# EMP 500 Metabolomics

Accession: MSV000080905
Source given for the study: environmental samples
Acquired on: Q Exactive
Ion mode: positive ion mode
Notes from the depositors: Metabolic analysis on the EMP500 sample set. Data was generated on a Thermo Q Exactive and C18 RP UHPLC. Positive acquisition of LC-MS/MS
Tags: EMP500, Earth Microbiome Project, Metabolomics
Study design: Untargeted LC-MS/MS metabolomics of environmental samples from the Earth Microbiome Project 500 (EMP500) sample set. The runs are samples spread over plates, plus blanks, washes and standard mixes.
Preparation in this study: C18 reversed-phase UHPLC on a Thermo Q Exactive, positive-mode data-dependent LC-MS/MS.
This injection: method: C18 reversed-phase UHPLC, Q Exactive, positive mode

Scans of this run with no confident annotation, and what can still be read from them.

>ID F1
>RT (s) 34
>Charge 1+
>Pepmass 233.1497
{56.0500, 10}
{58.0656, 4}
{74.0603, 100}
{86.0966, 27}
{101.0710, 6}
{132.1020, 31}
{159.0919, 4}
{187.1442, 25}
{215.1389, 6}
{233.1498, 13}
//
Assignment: Likely formula C10H20N2O4 ([M+H]+, ion C10H21N2O4+).
Structure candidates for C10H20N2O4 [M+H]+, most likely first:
  Threonylleucine, CC(C)CC(NC(=O)C(N)C(C)O)C(=O)O, p=0.30
  Thr-Ile, CCC(C)C(NC(=O)C(N)C(C)O)C(=O)O, p=0.10
  other, p=0.60
Assigned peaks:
  56.0500 = C3H6N+ loss of C7H15NO4
  58.0656 = C3H8N+ loss of C7H13NO4
  74.0603 = C3H8NO+ loss of C7H13NO3
  86.0966 = C5H12N+ loss of C5H9NO4
  101.0710 = C4H9N2O+ loss of C6H12O3
  132.1020 = C6H14NO2+ loss of C4H7NO2
  187.1442 = C9H19N2O2+ loss of CH2O2
  215.1389 = C10H19N2O3+ loss of H2O
  233.1498 = C10H21N2O4+ precursor

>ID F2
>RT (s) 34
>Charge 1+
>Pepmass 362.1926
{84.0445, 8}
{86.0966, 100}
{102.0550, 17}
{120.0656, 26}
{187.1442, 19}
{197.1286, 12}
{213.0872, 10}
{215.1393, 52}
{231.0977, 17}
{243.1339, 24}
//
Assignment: Tentatively Leu-Thr-Glu, CC(C)CC(N)C(=O)NC(C(=O)NC(CCC(=O)O)C(=O)O)C(C)O or a related isomer (C15H27N3O7, [M+H]+).
Structure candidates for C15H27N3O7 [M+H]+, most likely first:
  Leu-Glu-Thr, CC(C)CC(N)C(=O)NC(CCC(=O)O)C(=O)NC(C(=O)O)C(C)O, p=0.09
  Ile-Glu-Thr, CCC(C)C(N)C(=O)NC(CCC(=O)O)C(=O)NC(C(=O)O)C(C)O, p=0.05
  Leu-Thr-Glu, CC(C)CC(N)C(=O)NC(C(=O)NC(CCC(=O)O)C(=O)O)C(C)O, p=0.04
  other, p=0.82
Assigned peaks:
  84.0445 = C4H6NO+
  86.0966 = C5H12N+
  102.0550 = C4H8NO2+
  120.0656 = C4H10NO3+
  187.1442 = C9H19N2O2+ loss of C6H9NO5
  197.1286 = C10H17N2O2+ loss of C5H11NO5
  213.0872 = C9H13N2O4+ loss of C6H15NO3
  215.1393 = C10H19N2O3+ loss of C5H9NO4
  231.0977 = C9H15N2O5+ loss of C6H13NO2
  243.1339 = C11H19N2O4+ loss of C4H9NO3

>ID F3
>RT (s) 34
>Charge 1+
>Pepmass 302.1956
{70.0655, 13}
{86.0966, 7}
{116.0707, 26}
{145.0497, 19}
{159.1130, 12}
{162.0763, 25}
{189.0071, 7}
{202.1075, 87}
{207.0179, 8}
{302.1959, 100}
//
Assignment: Best ion formula, uncertain: C15H28NO5+.
Structure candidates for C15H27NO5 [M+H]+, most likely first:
  CC1(C)CC(O)CC(C)(C)N1CCOC(=O)CCC(=O)O, p=0.20
  CC1(C)CC(O)CC(C)(C)N1C(CCCC(=O)O)C(=O)O (in silico), p=0.09
  CC1(C)CC(O)CC(C)(C)N1CCOC(=O)CCOC=O, p=0.04
  other, p=0.67
Assigned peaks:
  70.0655 = C4H8N+
  86.0966 = C5H12N+
  116.0707 = C5H10NO2+ loss of C10H18O3
  145.0497 = C6H9O4+ loss of C9H19NO
  162.0763 = C6H12NO4+ loss of C9H16O
  202.1075 = C9H16NO4+ loss of C6H12O
  302.1959 = C15H28NO5+ precursor

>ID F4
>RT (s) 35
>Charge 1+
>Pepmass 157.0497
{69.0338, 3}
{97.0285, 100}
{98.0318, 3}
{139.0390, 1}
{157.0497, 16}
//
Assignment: Best ion formula, uncertain: C7H9O4+.
Assigned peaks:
  97.0285 = C5H5O2+ loss of C2H4O2
  157.0497 = C7H9O4+ precursor

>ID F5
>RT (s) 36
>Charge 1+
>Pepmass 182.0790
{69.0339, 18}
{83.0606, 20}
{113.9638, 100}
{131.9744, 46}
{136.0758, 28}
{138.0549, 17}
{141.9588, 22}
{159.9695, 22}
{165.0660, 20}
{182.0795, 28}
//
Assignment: Ion formula C7H13NNaO3+; adduct and structure open. This ion alone may not settle the call. Some main peaks are unassigned, so the spectrum may be mixed.

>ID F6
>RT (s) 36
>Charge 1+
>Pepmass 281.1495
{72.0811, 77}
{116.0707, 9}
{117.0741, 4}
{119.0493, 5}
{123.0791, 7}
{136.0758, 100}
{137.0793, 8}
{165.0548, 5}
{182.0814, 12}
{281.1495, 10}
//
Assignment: Tentatively Val-Tyr, CC(C)C(N)C(=O)NC(Cc1ccc(O)cc1)C(=O)O or a related isomer (C14H20N2O4, [M+H]+).
Structure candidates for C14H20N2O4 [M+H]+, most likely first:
  Val-Tyr, CC(C)C(N)C(=O)NC(Cc1ccc(O)cc1)C(=O)O, p=0.22
  Tyrosyl-Valine, CC(C)C(NC(=O)C(N)Cc1ccc(O)cc1)C(=O)O, p=0.05
  other, p=0.73
Assigned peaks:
  72.0811 = C4H10N+
  116.0707 = C5H10NO2+ loss of C9H11NO2
  119.0493 = C8H7O+ loss of C6H14N2O3
  136.0758 = C8H10NO+ loss of C6H11NO3
  165.0548 = C9H9O3+ loss of C5H12N2O
  182.0814 = C9H12NO3+ loss of C5H9NO
  281.1495 = C14H21N2O4+ precursor

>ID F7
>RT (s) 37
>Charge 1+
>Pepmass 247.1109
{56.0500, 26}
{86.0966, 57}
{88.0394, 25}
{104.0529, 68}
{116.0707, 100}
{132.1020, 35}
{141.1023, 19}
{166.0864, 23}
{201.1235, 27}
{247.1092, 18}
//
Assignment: Tentatively Methionylproline, CSCCC(N)C(=O)N1CCCC1C(=O)O or a related isomer (C10H18N2O3S, [M+H]+).
Structure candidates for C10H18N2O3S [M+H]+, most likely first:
  Methionylproline, CSCCC(N)C(=O)N1CCCC1C(=O)O, p=0.68
  other, p=0.32
Assigned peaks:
  56.0500 = C3H6N+ loss of C7H13NO3S
  86.0966 = C5H12N+ loss of C5H7NO3S
  88.0394 = C3H6NO2+ loss of C7H13NOS
  104.0529 = C4H10NS+ loss of C6H9NO3
  116.0707 = C5H10NO2+ loss of C5H9NOS
  132.1020 = C6H14NO2+ loss of C4H5NOS
  141.1023 = C7H13N2O+ loss of C3H6O2S
  166.0864 = C9H12NO2+ loss of CH7NOS
  201.1235 = C9H17N2O3+ loss of CH2S
  247.1092 = C10H19N2O3S+ precursor

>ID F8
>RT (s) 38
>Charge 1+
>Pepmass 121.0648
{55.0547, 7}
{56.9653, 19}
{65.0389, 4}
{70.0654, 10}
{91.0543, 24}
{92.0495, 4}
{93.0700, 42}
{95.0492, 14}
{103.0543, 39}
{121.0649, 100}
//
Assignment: Precursor loses H2O to 103.0543, CO to 93.0700, CH2O to 91.0543. By mass alone: 103.0543 C8H7+, 93.0700 C7H9+, 92.0495 C6H6N+, 91.0543 C7H7+, 65.0389 C5H5+, 55.0547 C4H7+. Possible markers: 91.0543 (benzyl or tropylium).

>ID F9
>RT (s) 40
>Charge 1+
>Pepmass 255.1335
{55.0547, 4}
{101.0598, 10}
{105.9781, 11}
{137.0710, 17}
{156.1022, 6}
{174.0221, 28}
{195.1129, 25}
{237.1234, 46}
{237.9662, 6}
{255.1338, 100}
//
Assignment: Likely formula C12H18N2O4 ([M+H]+, ion C12H19N2O4+).
Assigned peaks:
  55.0547 = C4H7+
  101.0598 = C5H9O2+ loss of C7H10N2O2
  137.0710 = C7H9N2O+ loss of C5H10O3
  156.1022 = C8H14NO2+ loss of C4H5NO2
  195.1129 = C10H15N2O2+ loss of C2H4O2
  237.1234 = C12H17N2O3+ loss of H2O
  255.1338 = C12H19N2O4+ precursor

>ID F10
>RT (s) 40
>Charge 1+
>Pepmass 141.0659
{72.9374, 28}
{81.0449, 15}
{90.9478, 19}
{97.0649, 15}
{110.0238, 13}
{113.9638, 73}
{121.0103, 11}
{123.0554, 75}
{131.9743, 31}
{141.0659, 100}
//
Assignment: Likely formula C6H8N2O2 ([M+H]+, ion C6H9N2O2+).

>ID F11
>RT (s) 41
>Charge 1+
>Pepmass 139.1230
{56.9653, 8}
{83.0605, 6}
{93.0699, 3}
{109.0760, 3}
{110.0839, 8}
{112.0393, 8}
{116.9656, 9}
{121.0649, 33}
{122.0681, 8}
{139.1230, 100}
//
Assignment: Best ion formula, uncertain: C8H15N2+.

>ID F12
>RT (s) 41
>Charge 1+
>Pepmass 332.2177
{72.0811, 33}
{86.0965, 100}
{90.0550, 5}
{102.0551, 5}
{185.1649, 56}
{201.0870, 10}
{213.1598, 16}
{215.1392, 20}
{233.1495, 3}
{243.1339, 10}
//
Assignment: Tentatively Leu-Val-Thr, CC(C)CC(N)C(=O)NC(C(=O)NC(C(=O)O)C(C)O)C(C)C or a related isomer (C15H29N3O5, [M+H]+). Likely class: Polypeptides.
Structure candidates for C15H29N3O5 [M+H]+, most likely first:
  Leu-Val-Thr, CC(C)CC(N)C(=O)NC(C(=O)NC(C(=O)O)C(C)O)C(C)C, p=0.09
  Val-Leu-Thr, CC(C)CC(NC(=O)C(N)C(C)C)C(=O)NC(C(=O)O)C(C)O, p=0.05
  Ile-Val-Thr, CCC(C)C(N)C(=O)NC(C(=O)NC(C(=O)O)C(C)O)C(C)C, p=0.04
  other, p=0.82
Assigned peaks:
  72.0811 = C4H10N+
  86.0965 = C5H12N+
  90.0550 = C3H8NO2+
  102.0551 = C4H8NO2+
  185.1649 = C10H21N2O+ loss of C5H9NO4
  201.0870 = C8H13N2O4+ loss of C7H17NO
  213.1598 = C11H21N2O2+ loss of C4H9NO3
  215.1392 = C10H19N2O3+ loss of C5H11NO2
  243.1339 = C11H19N2O4+ loss of C4H11NO

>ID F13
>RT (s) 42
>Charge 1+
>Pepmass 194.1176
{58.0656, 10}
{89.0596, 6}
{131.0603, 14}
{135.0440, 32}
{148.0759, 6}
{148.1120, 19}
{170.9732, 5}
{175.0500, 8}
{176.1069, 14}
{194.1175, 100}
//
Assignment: Likely formula C11H15NO2 ([M+H]+, ion C11H16NO2+).
Assigned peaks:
  58.0656 = C3H8N+ loss of C8H8O2
  135.0440 = C8H7O2+ loss of C3H9N
  148.0759 = C9H10NO+ loss of C2H6O
  148.1120 = C10H14N+ loss of CH2O2
  176.1069 = C11H14NO+ loss of H2O
  194.1175 = C11H16NO2+ precursor

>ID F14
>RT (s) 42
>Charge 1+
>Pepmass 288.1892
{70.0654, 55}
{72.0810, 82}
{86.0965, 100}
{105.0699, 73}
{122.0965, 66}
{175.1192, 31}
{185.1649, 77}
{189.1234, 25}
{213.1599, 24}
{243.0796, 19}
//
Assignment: By mass alone: 86.0965 C5H12N+, 72.0810 C4H10N+, 70.0654 C4H8N+. Possible markers: 86.0965 (leucine or isoleucine immonium), 70.0654 (proline immonium).

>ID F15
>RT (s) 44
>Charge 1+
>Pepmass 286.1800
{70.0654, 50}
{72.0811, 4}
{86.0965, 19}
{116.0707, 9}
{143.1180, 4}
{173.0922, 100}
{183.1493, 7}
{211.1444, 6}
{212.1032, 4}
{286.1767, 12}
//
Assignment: Best ion formula, uncertain: C18H24NO2+. This spectrum alone may not be enough to confirm it. Some main peaks are unassigned, so the spectrum may be mixed.

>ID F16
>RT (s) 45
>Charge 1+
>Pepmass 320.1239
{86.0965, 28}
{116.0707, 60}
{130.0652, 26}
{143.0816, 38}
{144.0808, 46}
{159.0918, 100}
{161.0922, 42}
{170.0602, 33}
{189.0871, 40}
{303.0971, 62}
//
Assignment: Tentatively Tryptophyl-Aspartate, NC(Cc1c[nH]c2ccccc12)C(=O)NC(CC(=O)O)C(=O)O or a related isomer (C15H17N3O5, [M+H]+).
Structure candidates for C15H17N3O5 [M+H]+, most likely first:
  Tryptophyl-Aspartate, NC(Cc1c[nH]c2ccccc12)C(=O)NC(CC(=O)O)C(=O)O, p=0.66
  other, p=0.34
Assigned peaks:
  86.0965 = C5H12N+
  116.0707 = C5H10NO2+
  130.0652 = C9H8N+ loss of C6H10N2O5
  143.0816 = C6H11N2O2+ loss of C9H7NO3
  144.0808 = C10H10N+ loss of C5H8N2O5
  159.0918 = C10H11N2+ loss of C5H7NO5
  161.0922 = C6H13N2O3+ loss of C9H5NO2
  170.0602 = C11H8NO+ loss of C4H10N2O4
  189.0871 = C7H13N2O4+ loss of C8H5NO
  303.0971 = C15H15N2O5+ loss of NH3

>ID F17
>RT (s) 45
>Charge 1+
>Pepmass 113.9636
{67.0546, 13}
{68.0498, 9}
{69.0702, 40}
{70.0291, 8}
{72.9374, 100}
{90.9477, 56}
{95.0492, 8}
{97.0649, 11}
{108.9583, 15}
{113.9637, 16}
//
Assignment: Likely iron adduct ion: FeC2H4NO+. This scan alone may not settle the call.

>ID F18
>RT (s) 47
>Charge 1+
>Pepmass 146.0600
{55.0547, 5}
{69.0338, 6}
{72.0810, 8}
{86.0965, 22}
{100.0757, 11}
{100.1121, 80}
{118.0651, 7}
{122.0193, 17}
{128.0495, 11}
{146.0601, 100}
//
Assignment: Best ion formula, uncertain: C9H8NO+. This scan alone may not settle the call. Some main peaks are unassigned, so the spectrum may be mixed.

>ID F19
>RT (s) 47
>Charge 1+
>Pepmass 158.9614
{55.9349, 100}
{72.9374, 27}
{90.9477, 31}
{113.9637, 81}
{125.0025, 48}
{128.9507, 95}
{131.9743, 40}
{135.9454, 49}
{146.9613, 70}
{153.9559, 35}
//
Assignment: Likely inorganic or metal-containing ion.

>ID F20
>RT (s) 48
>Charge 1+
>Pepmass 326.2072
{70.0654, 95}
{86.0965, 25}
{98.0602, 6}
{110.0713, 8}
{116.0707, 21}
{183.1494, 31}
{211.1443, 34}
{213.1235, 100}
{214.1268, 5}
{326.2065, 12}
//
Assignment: Tentatively Ile-Pro-Pro, CCC(C)C(N)C(=O)N1CCCC1C(=O)N1CCCC1C(=O)O or a related isomer (C16H27N3O4, [M+H]+).
Structure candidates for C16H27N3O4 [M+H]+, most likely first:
  Ile-Pro-Pro, CCC(C)C(N)C(=O)N1CCCC1C(=O)N1CCCC1C(=O)O, p=0.57
  Leu-Pro-Pro, CC(C)CC(N)C(=O)N1CCCC1C(=O)N1CCCC1C(=O)O, p=0.13
  other, p=0.30
Assigned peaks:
  70.0654 = C4H8N+
  86.0965 = C5H12N+
  98.0602 = C5H8NO+
  110.0713 = C5H8N3+
  116.0707 = C5H10NO2+
  183.1494 = C10H19N2O+ loss of C6H9NO3
  211.1443 = C11H19N2O2+ loss of C5H9NO2
  213.1235 = C10H17N2O3+ loss of C6H11NO
  326.2065 = C16H28N3O4+ precursor

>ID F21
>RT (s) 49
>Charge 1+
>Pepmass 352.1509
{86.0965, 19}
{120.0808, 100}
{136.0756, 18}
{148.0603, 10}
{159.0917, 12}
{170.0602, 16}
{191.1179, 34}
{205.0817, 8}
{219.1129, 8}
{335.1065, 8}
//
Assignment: Tentatively Phe-Gly-Glu, NC(Cc1ccccc1)C(=O)NCC(=O)NC(CCC(=O)O)C(=O)O or a related isomer (C16H21N3O6, [M+H]+). Likely class: Polypeptides.
Structure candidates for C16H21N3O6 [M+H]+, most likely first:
  Phe-Gly-Glu, NC(Cc1ccccc1)C(=O)NCC(=O)NC(CCC(=O)O)C(=O)O, p=0.57
  other, p=0.43
Assigned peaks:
  86.0965 = C5H12N+
  120.0808 = C8H10N+
  136.0756 = C8H10NO+
  148.0603 = C5H10NO4+
  159.0917 = C10H11N2+ loss of C6H11NO6
  170.0602 = C11H8NO+ loss of C5H14N2O5
  191.1179 = C11H15N2O+ loss of C5H7NO5
  205.0817 = C7H13N2O5+ loss of C9H9NO
  219.1129 = C12H15N2O2+ loss of C4H7NO4

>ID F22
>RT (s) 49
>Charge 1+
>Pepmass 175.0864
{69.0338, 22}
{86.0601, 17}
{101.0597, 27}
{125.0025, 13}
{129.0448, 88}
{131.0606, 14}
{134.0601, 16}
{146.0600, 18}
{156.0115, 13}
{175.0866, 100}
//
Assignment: Likely formula C10H10N2O ([M+H]+, ion C10H11N2O+).
Assigned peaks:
  69.0338 = C4H5O+ loss of C6H6N2
  86.0601 = C4H8NO+ loss of C6H3N
  129.0448 = C8H5N2+ loss of C2H6O
  131.0606 = C8H7N2+ loss of C2H4O
  134.0601 = C8H8NO+ loss of C2H3N
  146.0600 = C9H8NO+ loss of CH3N
  175.0866 = C10H11N2O+ precursor

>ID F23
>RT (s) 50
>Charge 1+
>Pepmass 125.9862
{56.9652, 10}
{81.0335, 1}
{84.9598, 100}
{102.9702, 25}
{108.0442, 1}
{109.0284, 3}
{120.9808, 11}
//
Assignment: Likely calcium adduct ion: CaC3H4NO2+.

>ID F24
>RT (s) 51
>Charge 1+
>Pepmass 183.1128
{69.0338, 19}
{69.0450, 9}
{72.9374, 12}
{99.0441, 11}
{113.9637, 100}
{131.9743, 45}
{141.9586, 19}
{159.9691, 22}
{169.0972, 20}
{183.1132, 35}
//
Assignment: Best ion formula, uncertain: C9H15N2O2+. This ion alone may not settle the call. Some main peaks are unassigned, so the spectrum may be mixed.

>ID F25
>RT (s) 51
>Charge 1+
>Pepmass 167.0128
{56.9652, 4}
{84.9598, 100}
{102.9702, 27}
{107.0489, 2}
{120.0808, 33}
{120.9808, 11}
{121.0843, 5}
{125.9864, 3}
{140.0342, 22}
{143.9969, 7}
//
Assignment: Likely calcium adduct ion: CaC5H7N2O2+.

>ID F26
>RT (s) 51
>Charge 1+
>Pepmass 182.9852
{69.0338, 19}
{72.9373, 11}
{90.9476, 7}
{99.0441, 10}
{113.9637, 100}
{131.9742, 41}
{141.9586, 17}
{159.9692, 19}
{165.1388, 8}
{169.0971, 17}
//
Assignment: Likely inorganic or metal-containing ion.

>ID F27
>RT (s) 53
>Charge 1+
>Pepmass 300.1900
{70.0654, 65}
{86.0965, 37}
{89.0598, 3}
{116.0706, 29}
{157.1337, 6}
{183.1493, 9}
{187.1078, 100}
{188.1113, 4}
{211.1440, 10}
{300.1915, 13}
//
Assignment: Tentatively Leu-Ala-Pro, CC(C)CC(N)C(=O)NC(C)C(=O)N1CCCC1C(=O)O or a related isomer (C14H25N3O4, [M+H]+).
Structure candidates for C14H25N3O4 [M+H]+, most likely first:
  Leu-Ala-Pro, CC(C)CC(N)C(=O)NC(C)C(=O)N1CCCC1C(=O)O, p=0.08
  Ile-Ala-Pro, CCC(C)C(N)C(=O)NC(C)C(=O)N1CCCC1C(=O)O, p=0.05
  other, p=0.87
Assigned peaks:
  70.0654 = C4H8N+
  86.0965 = C5H12N+
  116.0706 = C5H10NO2+ loss of C9H16N2O2
  157.1337 = C8H17N2O+ loss of C6H9NO3
  183.1493 = C10H19N2O+ loss of C4H7NO3
  187.1078 = C8H15N2O3+ loss of C6H11NO
  211.1440 = C11H19N2O2+ loss of C3H7NO2
  300.1915 = C14H26N3O4+ precursor

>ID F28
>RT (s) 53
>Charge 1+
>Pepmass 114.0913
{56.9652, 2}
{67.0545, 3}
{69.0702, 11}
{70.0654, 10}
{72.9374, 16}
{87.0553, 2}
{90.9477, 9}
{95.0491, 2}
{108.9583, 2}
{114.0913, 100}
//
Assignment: Ion formula C6H12NO+; adduct and structure open.

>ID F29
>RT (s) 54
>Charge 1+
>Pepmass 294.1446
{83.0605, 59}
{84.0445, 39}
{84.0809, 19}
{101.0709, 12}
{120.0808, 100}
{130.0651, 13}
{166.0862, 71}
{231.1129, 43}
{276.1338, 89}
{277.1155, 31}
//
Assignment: Tentatively Gln-Phe, NC(=O)CCC(N)C(=O)NC(Cc1ccccc1)C(=O)O or a related isomer (C14H19N3O4, [M+H]+). Likely class: Carboxylic acids and derivatives.
Structure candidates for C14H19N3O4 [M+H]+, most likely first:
  Gln-Phe, NC(=O)CCC(N)C(=O)NC(Cc1ccccc1)C(=O)O, p=0.68
  other, p=0.32
Assigned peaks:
  83.0605 = C4H7N2+
  84.0445 = C4H6NO+
  84.0809 = C5H10N+
  101.0709 = C4H9N2O+ loss of C10H11NO3
  120.0808 = C8H10N+ loss of C6H10N2O4
  130.0651 = C9H8N+ loss of C5H12N2O4
  166.0862 = C9H12NO2+ loss of C5H8N2O2
  231.1129 = C13H15N2O2+ loss of CH5NO2
  276.1338 = C14H18N3O3+ loss of H2O

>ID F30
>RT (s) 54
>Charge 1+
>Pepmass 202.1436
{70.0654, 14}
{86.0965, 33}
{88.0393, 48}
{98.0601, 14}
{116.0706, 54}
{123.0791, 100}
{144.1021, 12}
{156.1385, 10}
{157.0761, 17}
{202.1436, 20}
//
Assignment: Likely formula C10H19NO3 ([M+H]+, ion C10H20NO3+).
Structure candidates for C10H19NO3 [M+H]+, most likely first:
  C4:0 N-Acyl Leucine, CCCC(=O)NC(CC(C)C)C(=O)O, p=0.09
  N-butyryl-isoleucine, CCCC(=O)NC(C(=O)O)C(C)CC, p=0.03
  other, p=0.88
Assigned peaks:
  70.0654 = C4H8N+ loss of C6H12O3
  86.0965 = C5H12N+ loss of C5H8O3
  88.0393 = C3H6NO2+ loss of C7H14O
  98.0601 = C5H8NO+ loss of C5H12O2
  116.0706 = C5H10NO2+ loss of C5H10O
  144.1021 = C7H14NO2+ loss of C3H6O
  156.1385 = C9H18NO+ loss of CH2O2
  202.1436 = C10H20NO3+ precursor
